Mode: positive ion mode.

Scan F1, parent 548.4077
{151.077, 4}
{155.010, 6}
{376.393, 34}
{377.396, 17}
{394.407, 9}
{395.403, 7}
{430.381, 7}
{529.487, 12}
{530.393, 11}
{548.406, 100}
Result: Likely the lipid LPE O-24:2 (C29H58NO6P, [M+H]+). (p = 0.79). Retention time: 10.2 min.
Fragment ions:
155.010 = C3H8O5P+
376.393 = C26H50N+
530.393 = C29H57NO5P+ loss of H2O
548.406 = C29H59NO6P+ precursor

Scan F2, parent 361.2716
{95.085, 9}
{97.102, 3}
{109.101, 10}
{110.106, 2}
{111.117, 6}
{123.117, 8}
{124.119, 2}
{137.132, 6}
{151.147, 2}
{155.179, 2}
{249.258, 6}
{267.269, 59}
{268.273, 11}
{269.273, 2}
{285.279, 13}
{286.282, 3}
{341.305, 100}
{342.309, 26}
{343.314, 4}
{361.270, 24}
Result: Low-mass fragments fit 137.132 C10H17+, 123.117 C9H15+, 111.117 C8H15+, 109.101 C8H13+, 95.085 C7H11+. No confident formula. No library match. Retention time: 10.2 min.

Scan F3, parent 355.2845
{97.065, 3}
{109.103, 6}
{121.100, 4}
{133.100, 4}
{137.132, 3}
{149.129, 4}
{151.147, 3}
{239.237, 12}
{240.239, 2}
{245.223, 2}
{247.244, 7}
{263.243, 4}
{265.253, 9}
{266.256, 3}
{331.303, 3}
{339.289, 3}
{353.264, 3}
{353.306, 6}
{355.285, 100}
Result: Ion C21H39O4+, likely [M+H]+ of C21H38O4; structure open. Retention time: 10.2 min.

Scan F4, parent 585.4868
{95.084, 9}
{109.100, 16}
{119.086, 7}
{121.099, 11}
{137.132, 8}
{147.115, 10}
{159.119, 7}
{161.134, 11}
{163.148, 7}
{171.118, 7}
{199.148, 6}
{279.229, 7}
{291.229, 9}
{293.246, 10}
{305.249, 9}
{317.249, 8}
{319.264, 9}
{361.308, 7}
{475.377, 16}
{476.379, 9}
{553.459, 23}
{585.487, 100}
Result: Ion formula probably C38H65O4+. A better scan would help confirm this. Retention time: 10.4 min.

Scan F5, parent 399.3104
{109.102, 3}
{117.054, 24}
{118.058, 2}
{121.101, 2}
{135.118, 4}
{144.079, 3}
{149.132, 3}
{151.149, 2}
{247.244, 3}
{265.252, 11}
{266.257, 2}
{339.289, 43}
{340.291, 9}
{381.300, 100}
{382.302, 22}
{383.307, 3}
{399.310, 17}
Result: Ion formula probably C23H43O5+. Retention time: 10.3 min.
Fragment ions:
117.054 = C5H9O3+
265.252 = C18H33O+
339.289 = C21H39O3+ loss of C2H4O2
381.300 = C23H41O4+ loss of H2O
399.310 = C23H43O5+ precursor

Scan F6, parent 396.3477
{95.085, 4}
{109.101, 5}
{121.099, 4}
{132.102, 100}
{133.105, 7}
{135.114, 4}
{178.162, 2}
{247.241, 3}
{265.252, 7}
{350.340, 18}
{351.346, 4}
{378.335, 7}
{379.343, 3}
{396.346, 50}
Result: Tentatively the lipid FA 18:1 amide of leucine (C24H45NO3, [M+H]+). (p = 0.65). Retention time: 10.0 min.
Fragment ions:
109.101 = C8H13+
132.102 = C6H14NO2+
265.252 = C18H33O+
350.340 = C23H44NO+ loss of CH2O2
378.335 = C24H44NO2+ loss of H2O
396.346 = C24H46NO3+ precursor

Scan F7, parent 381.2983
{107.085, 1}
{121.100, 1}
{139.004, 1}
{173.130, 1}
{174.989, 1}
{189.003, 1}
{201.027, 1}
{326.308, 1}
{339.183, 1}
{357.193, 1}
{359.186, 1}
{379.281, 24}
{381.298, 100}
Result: Ion formula C21H42NaO4+; adduct and structure open. Another ion of the same compound would help confirm this. Retention time: 10.1 min.

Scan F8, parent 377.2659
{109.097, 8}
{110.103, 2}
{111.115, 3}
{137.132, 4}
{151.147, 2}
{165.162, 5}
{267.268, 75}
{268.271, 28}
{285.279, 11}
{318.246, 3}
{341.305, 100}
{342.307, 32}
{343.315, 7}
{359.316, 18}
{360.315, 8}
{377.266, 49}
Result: Ion formula probably C21H38NaO4+. A better scan would help confirm this. Retention time: 10.2 min.

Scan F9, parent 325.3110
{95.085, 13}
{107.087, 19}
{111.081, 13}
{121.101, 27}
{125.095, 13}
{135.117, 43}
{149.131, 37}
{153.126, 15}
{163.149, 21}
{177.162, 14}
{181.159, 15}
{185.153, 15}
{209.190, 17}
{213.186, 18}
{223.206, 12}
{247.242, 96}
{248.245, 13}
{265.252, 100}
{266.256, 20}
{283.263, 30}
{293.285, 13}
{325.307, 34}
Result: Ion C21H41O2+, likely [M+H]+ of C21H40O2; structure open. Class: Fatty Acyls. (p = 0.87). Retention time: 10.4 min.
Fragment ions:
95.085 = C7H11+
111.081 = C7H11O+
121.101 = C9H13+
135.117 = C10H15+
163.149 = C12H19+
181.159 = C12H21O+
185.153 = C11H21O2+
209.190 = C14H25O+
223.206 = C15H27O+
247.242 = C18H31+ loss of C3H10O2
265.252 = C18H33O+ loss of C3H8O
283.263 = C18H35O2+ loss of C3H6
293.285 = C20H37O+ loss of CH4O
325.307 = C21H41O2+ precursor

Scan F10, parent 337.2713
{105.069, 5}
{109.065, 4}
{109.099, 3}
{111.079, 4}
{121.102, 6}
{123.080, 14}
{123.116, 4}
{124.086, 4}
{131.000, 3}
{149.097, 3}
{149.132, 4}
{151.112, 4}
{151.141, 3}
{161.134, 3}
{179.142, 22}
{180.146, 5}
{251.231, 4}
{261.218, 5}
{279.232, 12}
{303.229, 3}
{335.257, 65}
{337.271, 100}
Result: Low-mass fragments fit 123.116 C9H15+, 109.065 C7H9O+. No confident formula. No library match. Retention time: 10.1 min.

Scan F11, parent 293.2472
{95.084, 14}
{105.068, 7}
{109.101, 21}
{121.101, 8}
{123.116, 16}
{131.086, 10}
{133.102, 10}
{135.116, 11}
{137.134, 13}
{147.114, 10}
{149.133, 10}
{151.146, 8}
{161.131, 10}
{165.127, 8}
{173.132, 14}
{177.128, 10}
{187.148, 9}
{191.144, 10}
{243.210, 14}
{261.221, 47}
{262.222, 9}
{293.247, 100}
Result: Tentatively the lipid FA 18:3 methyl ester (C19H32O2, [M+H]+). Retention time: 10.3 min.

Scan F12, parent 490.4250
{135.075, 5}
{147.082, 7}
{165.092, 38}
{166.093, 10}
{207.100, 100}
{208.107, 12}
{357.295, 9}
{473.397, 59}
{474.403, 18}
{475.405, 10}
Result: [M+NH4]+ of C31H52O3; probably alpha-TOCHOPHERYL ACETATE, CC(=O)Oc1c(C)c(C)c2c(c1C)CCC(C)(CCCC(C)CCCC(C)CCCC(C)C)O2 or a near isomer. Class: Prenol lipids. (p = 0.79). Retention time: 10.5 min.
Candidates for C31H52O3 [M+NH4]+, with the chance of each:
alpha-TOCHOPHERYL ACETATE, CC(=O)Oc1c(C)c(C)c2c(c1C)CCC(C)(CCCC(C)CCCC(C)CCCC(C)C)O2, p=0.79
something else, p=0.21
Fragment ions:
165.092 = C10H13O2+
207.100 = C12H15O3+
473.397 = C31H53O3+ loss of NH3

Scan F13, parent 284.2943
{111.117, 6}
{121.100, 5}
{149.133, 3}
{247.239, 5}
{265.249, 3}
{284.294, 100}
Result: Ion formula C18H38NO+; adduct and structure open. Retention time: 10.0 min.

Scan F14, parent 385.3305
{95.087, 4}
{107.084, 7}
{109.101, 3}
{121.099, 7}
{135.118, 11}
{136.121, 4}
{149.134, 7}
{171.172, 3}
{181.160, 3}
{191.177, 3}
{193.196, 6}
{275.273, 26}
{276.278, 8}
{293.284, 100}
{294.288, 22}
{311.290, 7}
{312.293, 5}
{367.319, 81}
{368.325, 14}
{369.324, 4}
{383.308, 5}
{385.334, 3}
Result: Precursor loses H2O to 367.319. Ranked ion formulas (unconfirmed): C23H45O4+ (score 0.94, explains 42%). If right, neutral C23H44O4, [M+H]+. Under C23H45O4+: fragment formulas: 367.319 C23H43O3+, 293.284 C20H37O+, 275.273 C20H35+, 193.196 C14H25+. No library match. Retention time: 10.4 min.

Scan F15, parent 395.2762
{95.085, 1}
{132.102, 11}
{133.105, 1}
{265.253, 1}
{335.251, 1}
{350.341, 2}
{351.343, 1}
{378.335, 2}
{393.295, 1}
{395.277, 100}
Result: Ion formula probably C21H40NaO5+. Another ion of the same compound would help confirm this. Retention time: 10.1 min.

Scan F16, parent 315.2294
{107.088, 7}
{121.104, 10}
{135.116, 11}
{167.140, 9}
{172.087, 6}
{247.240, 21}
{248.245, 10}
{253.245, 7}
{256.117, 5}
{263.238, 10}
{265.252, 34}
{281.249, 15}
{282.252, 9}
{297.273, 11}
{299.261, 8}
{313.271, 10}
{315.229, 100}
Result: Ion formula C19H32NaO2+; adduct and structure open. Another ion of the same compound would help confirm this. Retention time: 10.3 min.

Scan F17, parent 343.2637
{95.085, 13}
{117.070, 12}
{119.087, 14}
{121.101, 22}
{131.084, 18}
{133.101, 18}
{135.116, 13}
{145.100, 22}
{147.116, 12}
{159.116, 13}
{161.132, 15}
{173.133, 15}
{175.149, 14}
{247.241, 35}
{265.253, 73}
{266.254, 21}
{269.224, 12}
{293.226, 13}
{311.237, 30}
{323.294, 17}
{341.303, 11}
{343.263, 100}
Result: Ion formula C23H35O2+; adduct and structure open. (p = 0.93). Retention time: 10.5 min.
Fragment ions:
95.085 = C7H11+
117.070 = C9H9+
121.101 = C9H13+
133.101 = C10H13+
135.116 = C10H15+
145.100 = C11H13+
147.116 = C11H15+
159.116 = C12H15+
161.132 = C12H17+
173.133 = C13H17+
175.149 = C13H19+
247.241 = C18H31+ loss of C5H4O2
293.226 = C22H29+ loss of CH6O2
311.237 = C22H31O+ loss of CH4O
343.263 = C23H35O2+ precursor

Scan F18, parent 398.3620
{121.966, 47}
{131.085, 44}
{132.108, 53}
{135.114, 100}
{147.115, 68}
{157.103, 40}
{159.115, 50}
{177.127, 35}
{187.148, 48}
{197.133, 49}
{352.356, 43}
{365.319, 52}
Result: Ion formula C24H48NO3+; adduct and structure open. A better scan would help confirm this. Much of the strong signal is not assigned to this ion. Retention time: 10.7 min.

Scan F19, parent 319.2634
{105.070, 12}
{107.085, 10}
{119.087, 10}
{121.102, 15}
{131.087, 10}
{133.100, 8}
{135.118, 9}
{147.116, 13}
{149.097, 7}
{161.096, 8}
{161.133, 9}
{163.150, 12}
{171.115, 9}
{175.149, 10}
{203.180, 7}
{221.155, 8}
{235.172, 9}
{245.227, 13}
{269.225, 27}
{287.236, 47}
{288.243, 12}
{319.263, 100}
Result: Tentatively the lipid FA 20:4 methyl ester (C21H34O2, [M+H]+). (p = 0.57). Retention time: 10.7 min.
Fragment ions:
105.070 = C8H9+
107.085 = C8H11+
121.102 = C9H13+
133.100 = C10H13+
147.116 = C11H15+
161.096 = C11H13O+
161.133 = C12H17+
175.149 = C13H19+
203.180 = C15H23+
245.227 = C18H29+ loss of C3H6O2
269.225 = C20H29+ loss of CH6O2
287.236 = C20H31O+ loss of CH4O
288.243 = C20H32O+•
319.263 = C21H35O2+ precursor

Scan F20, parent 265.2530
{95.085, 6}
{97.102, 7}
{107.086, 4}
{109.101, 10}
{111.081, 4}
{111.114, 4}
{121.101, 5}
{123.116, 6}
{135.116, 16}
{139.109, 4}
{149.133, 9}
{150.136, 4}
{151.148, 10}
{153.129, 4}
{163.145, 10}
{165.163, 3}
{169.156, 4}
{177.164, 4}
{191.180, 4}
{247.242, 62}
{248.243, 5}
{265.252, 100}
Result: Ion C18H33O+, likely [M+H]+ of C18H32O; structure open. (p = 0.71). Retention time: 10.1 min.
Fragment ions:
95.085 = C7H11+
97.102 = C7H13+
107.086 = C8H11+
109.101 = C8H13+
111.081 = C7H11O+
121.101 = C9H13+
123.116 = C9H15+
135.116 = C10H15+
149.133 = C11H17+
151.148 = C11H19+
165.163 = C12H21+
177.164 = C13H21+ loss of C5H12O
191.180 = C14H23+ loss of C4H10O
247.242 = C18H31+ loss of H2O
265.252 = C18H33O+ precursor

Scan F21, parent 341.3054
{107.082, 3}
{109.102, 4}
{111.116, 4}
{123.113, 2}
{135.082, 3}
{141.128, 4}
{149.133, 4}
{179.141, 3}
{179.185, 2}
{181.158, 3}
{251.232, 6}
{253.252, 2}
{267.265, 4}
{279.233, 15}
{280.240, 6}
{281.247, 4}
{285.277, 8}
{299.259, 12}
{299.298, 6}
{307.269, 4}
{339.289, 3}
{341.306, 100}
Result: Ion formula probably C21H41O3+. (p = 0.77). Retention time: 10.2 min.
Fragment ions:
109.102 = C8H13+
111.116 = C8H15+
141.128 = C9H17O+
149.133 = C11H17+
181.158 = C12H21O+
253.252 = C17H33O+ loss of C4H8O2
279.233 = C18H31O2+ loss of C3H10O
281.247 = C18H33O2+ loss of C3H8O
285.277 = C18H37O2+ loss of C3H4O
299.259 = C18H35O3+ loss of C3H6
341.306 = C21H41O3+ precursor

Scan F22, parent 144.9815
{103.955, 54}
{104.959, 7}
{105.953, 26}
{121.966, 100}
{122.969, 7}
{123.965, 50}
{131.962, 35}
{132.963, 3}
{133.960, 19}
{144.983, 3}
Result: Reads as inorganic or metal-containing ion. (p = 0.80). Retention time: 10.7 min.

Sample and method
Species: Homo sapiens
MS platform: maXis
Study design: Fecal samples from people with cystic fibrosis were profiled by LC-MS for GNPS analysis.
Material: feces
Clinical group: cystic fibrosis
Title: CF Fecal study
